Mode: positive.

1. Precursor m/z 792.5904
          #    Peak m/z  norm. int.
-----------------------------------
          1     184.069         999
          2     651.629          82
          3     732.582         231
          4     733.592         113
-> Best ion formula, uncertain: C46H83NO7P+. RT = 1165 s

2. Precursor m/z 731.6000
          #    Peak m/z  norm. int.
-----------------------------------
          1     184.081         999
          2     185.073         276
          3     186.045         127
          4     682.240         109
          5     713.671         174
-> Best ion formula, uncertain: C41H82N2O6P+. The selected precursor is its M+2 isotope peak. RT = 1113 s

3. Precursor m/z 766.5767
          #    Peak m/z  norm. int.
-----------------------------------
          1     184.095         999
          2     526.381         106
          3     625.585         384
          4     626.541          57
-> Best ion formula, uncertain: C44H81NO7P+. A better scan would help confirm this. RT = 1173 s

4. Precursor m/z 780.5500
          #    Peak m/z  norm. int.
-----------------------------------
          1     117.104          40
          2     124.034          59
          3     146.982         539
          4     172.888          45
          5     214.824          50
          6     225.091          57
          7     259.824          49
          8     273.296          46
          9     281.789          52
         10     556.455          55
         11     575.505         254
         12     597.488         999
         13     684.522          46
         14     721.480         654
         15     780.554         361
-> Ion C42H80NNaO8P+, likely [M+Na]+ of C42H80NO8P; structure open. Likely class: Glycerophospholipids. RT = 1132 s.
Assigned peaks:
- 146.982 C2H5NaO4P+
- 225.091 C15H13O2+
- 721.480 C39H71NaO8P+
- 780.554 C42H80NNaO8P+ (precursor)

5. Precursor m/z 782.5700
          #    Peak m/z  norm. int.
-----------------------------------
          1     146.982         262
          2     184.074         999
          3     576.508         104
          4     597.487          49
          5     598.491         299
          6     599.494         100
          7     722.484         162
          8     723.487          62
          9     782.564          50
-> Best ion formula, uncertain: C42H82NNaO8P+. RT = 1138 s.
Assigned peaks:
- 146.982 C2H5NaO4P+
- 782.564 C42H82NNaO8P+ (precursor)

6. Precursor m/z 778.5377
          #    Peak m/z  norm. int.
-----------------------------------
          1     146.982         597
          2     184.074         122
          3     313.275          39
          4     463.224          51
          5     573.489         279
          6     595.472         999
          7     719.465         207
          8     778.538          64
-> Best ion formula, uncertain: C42H78NNaO8P+. Likely class: Glycerophospholipids. RT = 1075 s.
Assigned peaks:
- 146.982 C2H5NaO4P+
- 463.224 C23H37NaO6P+
- 719.465 C39H69NaO8P+
- 778.538 C42H78NNaO8P+ (precursor)

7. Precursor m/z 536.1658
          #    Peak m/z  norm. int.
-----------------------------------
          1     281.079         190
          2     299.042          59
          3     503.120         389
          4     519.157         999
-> Likely siloxane background ion. A better scan would help confirm this. RT = 1118 s

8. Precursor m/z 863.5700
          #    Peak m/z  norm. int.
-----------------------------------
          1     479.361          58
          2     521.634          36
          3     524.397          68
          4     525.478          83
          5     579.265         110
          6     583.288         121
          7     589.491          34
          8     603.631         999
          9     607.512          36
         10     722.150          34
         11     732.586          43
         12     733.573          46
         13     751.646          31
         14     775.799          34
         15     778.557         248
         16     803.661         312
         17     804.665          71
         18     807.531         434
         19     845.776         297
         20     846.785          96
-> Best ion formula, uncertain: C45H84O13P+. A better scan would help confirm this. Some main peaks are unassigned, so the spectrum may be mixed. RT = 1035 s

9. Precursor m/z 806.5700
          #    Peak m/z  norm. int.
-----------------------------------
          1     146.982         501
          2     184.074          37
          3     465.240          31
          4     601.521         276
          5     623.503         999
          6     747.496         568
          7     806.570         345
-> Probably PC 36:3, C44H82NO8P, as [M+Na]+. RT = 1146 s.
Assigned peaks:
- 146.982 C2H5NaO4P+
- 601.521 C39H69O4+
- 747.496 C41H73NaO8P+
- 806.570 C44H82NNaO8P+ (precursor)

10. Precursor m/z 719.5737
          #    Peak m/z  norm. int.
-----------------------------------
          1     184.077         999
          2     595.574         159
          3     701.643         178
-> Ion C39H80N2O7P+, likely [M+H]+ of C39H79N2O7P; structure open. A better scan would help confirm this. RT = 1045 s.
Assigned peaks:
- 184.077 C12H10NO+

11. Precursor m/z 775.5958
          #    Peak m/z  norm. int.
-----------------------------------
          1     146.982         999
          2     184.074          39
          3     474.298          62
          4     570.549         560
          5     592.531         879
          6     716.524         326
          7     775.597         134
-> Best ion formula, uncertain: C42H84N2O8P+. Likely class: Glycerophospholipids. A better scan would help confirm this. RT = 1161 s.
Assigned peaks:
- 474.298 C24H45NO6P+
- 570.549 C35H72NO4+
- 592.531 C37H70NO4+
- 716.524 C39H75NO8P+
- 775.597 C42H84N2O8P+ (precursor)

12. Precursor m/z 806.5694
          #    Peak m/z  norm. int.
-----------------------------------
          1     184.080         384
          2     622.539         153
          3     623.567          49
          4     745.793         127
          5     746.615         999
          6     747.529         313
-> Best ion formula, uncertain: C46H81NO8P+. A better scan would help confirm this. Some main peaks are unassigned, so the spectrum may be mixed. RT = 1061 s

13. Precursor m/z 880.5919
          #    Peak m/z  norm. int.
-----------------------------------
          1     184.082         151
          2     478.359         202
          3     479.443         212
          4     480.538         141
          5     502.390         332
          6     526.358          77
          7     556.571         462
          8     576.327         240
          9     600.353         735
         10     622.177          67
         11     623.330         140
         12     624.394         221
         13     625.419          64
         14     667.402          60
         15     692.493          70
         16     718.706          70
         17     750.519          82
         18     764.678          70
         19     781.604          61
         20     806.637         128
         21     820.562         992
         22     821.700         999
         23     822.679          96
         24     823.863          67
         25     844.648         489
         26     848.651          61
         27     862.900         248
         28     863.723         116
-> Best ion formula, uncertain: C45H87NO13P+. A better scan would help confirm this. RT = 1035 s

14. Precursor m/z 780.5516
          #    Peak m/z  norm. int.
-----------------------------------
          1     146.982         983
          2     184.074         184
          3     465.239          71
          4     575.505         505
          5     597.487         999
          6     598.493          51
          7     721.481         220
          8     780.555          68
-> Ion C42H80NNaO8P+, likely [M+Na]+ of C42H80NO8P; structure open. Likely class: Glycerophospholipids. RT = 1153 s.
Assigned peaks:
- 146.982 C2H5NaO4P+
- 465.239 C23H39NaO6P+
- 575.505 C37H67O4+
- 721.481 C39H71NaO8P+
- 780.555 C42H80NNaO8P+ (precursor)

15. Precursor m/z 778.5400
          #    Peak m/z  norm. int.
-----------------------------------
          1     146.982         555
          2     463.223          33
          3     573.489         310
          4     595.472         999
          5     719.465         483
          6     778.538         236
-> Best ion formula, uncertain: C42H78NNaO8P+. Likely class: Glycerophospholipids. RT = 1054 s.
Assigned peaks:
- 146.982 C2H5NaO4P+
- 719.465 C39H69NaO8P+
- 778.538 C42H78NNaO8P+ (precursor)

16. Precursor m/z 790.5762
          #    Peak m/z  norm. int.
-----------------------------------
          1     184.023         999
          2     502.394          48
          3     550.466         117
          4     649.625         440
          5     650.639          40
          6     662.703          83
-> Best ion formula, uncertain: C46H81NO7P+. A better scan would help confirm this. RT = 1151 s

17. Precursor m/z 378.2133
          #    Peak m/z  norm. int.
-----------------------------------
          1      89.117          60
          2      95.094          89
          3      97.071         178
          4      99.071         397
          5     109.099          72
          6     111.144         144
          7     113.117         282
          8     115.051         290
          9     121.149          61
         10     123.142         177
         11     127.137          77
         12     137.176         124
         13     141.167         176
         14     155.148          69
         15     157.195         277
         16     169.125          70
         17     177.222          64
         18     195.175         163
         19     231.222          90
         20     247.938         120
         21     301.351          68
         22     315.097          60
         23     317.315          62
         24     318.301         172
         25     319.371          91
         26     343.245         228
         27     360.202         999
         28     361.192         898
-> Best ion formula, uncertain: C17H32NO8+. A better scan would help confirm this. RT = 1068 s

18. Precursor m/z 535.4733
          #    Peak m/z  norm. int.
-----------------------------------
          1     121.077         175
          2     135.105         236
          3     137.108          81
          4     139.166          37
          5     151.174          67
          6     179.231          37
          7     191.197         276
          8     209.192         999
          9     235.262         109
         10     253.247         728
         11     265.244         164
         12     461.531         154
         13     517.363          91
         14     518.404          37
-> Ion formula C34H63O4+; adduct and structure open. A better scan would help confirm this. RT = 1078 s

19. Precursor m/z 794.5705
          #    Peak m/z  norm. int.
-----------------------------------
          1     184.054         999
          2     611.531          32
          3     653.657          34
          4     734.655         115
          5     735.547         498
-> Best ion formula, uncertain: C45H81NO8P+. A better scan would help confirm this. RT = 1079 s

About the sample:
Acquired on: LTQ Velos ETD
Method: LC-MS/MS lipidomics positive mode
Run type: pooled QC
Data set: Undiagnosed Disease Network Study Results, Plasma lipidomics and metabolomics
